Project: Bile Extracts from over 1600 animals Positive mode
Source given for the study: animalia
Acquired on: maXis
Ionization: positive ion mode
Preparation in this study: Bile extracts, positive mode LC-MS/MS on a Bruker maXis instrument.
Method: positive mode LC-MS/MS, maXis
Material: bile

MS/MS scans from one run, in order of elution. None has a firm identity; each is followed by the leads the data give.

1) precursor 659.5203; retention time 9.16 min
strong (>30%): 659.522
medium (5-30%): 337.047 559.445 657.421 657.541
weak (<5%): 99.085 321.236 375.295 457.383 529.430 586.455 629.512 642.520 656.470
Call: Ion formula C39H72NaO6+; adduct and structure open. This scan alone may not settle the call.

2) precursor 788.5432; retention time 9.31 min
strong (>30%): 184.073 [C5H15NO4P+] 528.308 [C27H47NO7P+]
medium (5-30%): 148.005 158.971 184.030 250.111 529.250 529.320 547.320 560.502 [C36H66NO3+] 659.500 [C37H72O7P+] 785.557 785.596 788.540 [precursor]
Call: Ion formula probably C42H79NO10P+.

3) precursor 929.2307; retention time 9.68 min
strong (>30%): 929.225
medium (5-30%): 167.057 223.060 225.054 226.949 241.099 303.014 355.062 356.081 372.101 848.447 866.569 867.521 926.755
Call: Likely siloxane background ion. This scan alone may not settle the call.

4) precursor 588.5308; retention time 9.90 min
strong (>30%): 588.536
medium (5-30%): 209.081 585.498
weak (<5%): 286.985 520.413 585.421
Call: Ion formula probably C38H70NO3+. This scan alone may not settle the call.

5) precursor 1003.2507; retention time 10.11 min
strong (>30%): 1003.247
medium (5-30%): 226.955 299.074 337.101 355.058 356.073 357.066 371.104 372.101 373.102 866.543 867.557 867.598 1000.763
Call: Likely siloxane background ion. This scan alone may not settle the call.

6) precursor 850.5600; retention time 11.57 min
strong (>30%): 568.295 [C27H48NNaO8P+] 850.556 [precursor]
medium (5-30%): 158.963 569.309 570.312
weak (<5%): 226.934 226.957 296.092 570.260 645.585 846.642 848.471 848.553 848.698
Call: Ion formula probably C45H82NNaO10P+. Another ion of the same compound would help confirm this.

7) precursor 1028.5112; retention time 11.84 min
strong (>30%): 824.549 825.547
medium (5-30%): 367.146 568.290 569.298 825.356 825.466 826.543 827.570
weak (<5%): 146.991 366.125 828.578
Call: Ion formula probably C48H79NNaO21+. Another ion of the same compound would help confirm this.

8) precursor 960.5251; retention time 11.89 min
strong (>30%): 824.548 825.555
medium (5-30%): 568.307 [C29H46NO10+] 569.326 [C30H49O10+] 824.388 [C37H62NO19+] 826.551
weak (<5%): 569.290 824.333 825.272 825.388 826.440 827.494 827.538 827.574
Call: Ion formula probably C47H78NO19+. This scan alone may not settle the call.

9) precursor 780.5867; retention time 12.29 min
strong (>30%): 184.076 [C12H10NO+] 381.313 506.327 [C25H49NO7P+]
medium (5-30%): 126.023 158.965 201.163 [C15H21+] 215.177 [C16H23+] 226.950 229.199 243.214 370.194 382.317 507.337 508.328
Call: Ion formula probably C45H83NO7P+.

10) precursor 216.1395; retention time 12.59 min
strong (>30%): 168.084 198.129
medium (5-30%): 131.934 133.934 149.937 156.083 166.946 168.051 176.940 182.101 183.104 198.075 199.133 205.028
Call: Losses from the precursor: H2O to 198.129. Formula candidates: C11H22NOS+, score 0.20. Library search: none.

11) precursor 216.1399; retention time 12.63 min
strong (>30%): 168.082 [C12H10N+] 198.126 [C14H16N+]
medium (5-30%): 108.920 119.956 125.106 156.084 168.053 169.087 170.098 [C12H12N+] 182.101 183.090 192.953 198.088 199.137
Call: Ion formula probably C14H18NO+.

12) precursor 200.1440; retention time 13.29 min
strong (>30%): 170.098 [C12H12N+] 171.105 200.144 [precursor]
medium (5-30%): 100.081 102.948 131.975 157.087 158.097 [C11H12N+] 172.105 176.988 177.958
weak (<5%): 114.947 143.077 175.048
Call: C14H18N+; most likely C14H17N as [M+H]+. No structure assigned.

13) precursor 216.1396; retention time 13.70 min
strong (>30%): 168.087 198.128 [C14H16N+]
medium (5-30%): 156.082 [C11H10N+] 169.092 182.102 199.133
weak (<5%): 103.064 129.077 135.124 154.069 156.026 170.101 183.107 198.017
Call: C14H18NO+; most likely C14H17NO as [M+H]+. No structure assigned. This scan alone may not settle the call.
